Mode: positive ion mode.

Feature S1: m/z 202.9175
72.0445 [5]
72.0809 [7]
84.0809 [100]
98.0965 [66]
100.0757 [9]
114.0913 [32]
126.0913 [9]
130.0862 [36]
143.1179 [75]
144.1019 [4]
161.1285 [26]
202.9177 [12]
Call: No annotation. CE 30.

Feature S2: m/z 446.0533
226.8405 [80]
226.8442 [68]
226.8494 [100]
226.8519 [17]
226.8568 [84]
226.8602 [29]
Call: Reads as inorganic or metal-containing ion. Estimated probability 0.65. CE 30.

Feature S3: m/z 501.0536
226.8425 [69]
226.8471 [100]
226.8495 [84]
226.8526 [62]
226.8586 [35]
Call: Reads as inorganic or metal-containing ion. Estimated probability 0.65. CE 30.

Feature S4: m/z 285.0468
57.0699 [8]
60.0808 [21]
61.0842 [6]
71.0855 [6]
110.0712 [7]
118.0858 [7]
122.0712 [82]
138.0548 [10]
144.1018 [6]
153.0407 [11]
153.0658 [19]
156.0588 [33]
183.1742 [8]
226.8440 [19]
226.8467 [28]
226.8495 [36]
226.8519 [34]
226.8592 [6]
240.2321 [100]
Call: Fragments with one fitting formula: 138.0548 C7H8NO2+, 118.0858 C5H12NO2+, 71.0855 C5H11+, 60.0808 C3H10N+, 57.0699 C4H9+. CE 30.

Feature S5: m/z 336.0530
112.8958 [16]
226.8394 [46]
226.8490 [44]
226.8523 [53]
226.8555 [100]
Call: Reads as inorganic or metal-containing ion. Estimated probability 0.65. CE 30.

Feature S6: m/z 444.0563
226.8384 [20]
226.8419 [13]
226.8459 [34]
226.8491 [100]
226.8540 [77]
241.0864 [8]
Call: Reads as inorganic or metal-containing ion. Estimated probability 0.80. CE 30.

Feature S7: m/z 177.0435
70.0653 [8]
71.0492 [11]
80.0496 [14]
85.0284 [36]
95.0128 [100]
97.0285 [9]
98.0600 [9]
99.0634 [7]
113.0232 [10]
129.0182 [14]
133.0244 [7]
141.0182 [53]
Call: Fragments with one fitting formula: 98.0600 C5H8NO+, 97.0285 C5H5O2+, 85.0284 C4H5O2+, 80.0496 C5H6N+, 71.0492 C4H7O+, 70.0653 C4H8N+. CE 30.

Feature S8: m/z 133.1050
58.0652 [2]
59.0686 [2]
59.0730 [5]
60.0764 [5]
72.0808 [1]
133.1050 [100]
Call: Ion formula probably C6H14NO2+. What was isolated is the M+1 isotope of that ion. Estimated probability 0.89. CE 30.

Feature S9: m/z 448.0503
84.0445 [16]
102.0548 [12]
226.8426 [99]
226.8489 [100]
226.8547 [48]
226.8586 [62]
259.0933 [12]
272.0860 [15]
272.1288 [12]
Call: Reads as inorganic or metal-containing ion. Estimated probability 0.65. CE 30.

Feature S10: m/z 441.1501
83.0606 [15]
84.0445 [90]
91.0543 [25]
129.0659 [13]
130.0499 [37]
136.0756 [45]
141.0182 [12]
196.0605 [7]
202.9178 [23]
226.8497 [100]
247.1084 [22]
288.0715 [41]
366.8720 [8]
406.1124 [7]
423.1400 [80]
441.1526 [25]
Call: Ion formula probably C19H25N2O10+. Likely class: Carboxylic acids and derivatives. Estimated probability 0.85. CE 30.
Annotated peaks: 441.1526: C19H25N2O10+ (precursor); 423.1400: C19H23N2O9+; 406.1124: C19H20NO9+; 288.0715: C11H14NO8+; 247.1084: C13H15N2O3+; 196.0605: C9H10NO4+; 141.0182: C6H5O4+; 136.0756: C8H10NO+; 130.0499: C5H8NO3+; 129.0659: C5H9N2O2+; 91.0543: C7H7+; 84.0445: C4H6NO+; 83.0606: C4H7N2+

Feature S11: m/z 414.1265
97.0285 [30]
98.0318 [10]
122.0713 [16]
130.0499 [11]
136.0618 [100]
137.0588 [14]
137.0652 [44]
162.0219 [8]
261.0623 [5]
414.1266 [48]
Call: Ion C15H21N6O6S+, likely [M+H]+ of C15H20N6O6S; structure open. Likely class: 5'-deoxyribonucleosides. What was isolated is the M+1 isotope of that ion. Estimated probability 0.89. CE 30.

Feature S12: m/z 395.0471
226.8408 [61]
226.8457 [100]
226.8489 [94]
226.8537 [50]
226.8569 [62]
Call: Reads as inorganic or metal-containing ion. Estimated probability 0.65. CE 30.

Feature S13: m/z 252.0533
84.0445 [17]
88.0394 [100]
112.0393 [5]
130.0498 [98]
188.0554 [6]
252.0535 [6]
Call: Ion C8H14NO6S+, likely [M+H]+ of C8H13NO6S; structure open. Likely class: Carboxylic acids and derivatives. Estimated probability 0.86. CE 30.
Chance of each structure for C8H13NO6S [M+H]+: 2-acetamido-3-(2-carboxyethylsulfinyl)propanoic acid, CC(=O)NC(CS(=O)CCC(=O)O)C(=O)O, p=13%; N-acetyl-S-glyceroyl-cysteine, CC(=O)NC(CSC(=O)C(O)CO)C(=O)O, p=3%; none of these, p=84%
Annotated peaks: 252.0535: C8H14NO6S+ (precursor); 188.0554: C7H10NO5+; 130.0498: C5H8NO3+; 112.0393: C5H6NO2+; 88.0394: C3H6NO2+; 84.0445: C4H6NO+

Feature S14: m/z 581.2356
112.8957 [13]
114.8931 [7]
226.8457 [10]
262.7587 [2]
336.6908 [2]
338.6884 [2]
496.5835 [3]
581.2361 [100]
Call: Ion formula probably C27H42KO11+. This ion alone may not settle the call. CE 30.

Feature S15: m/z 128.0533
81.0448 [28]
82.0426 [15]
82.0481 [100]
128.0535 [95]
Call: The ion is C5H7N2O2+. What was isolated is the M+1 isotope of that ion. CE 30.
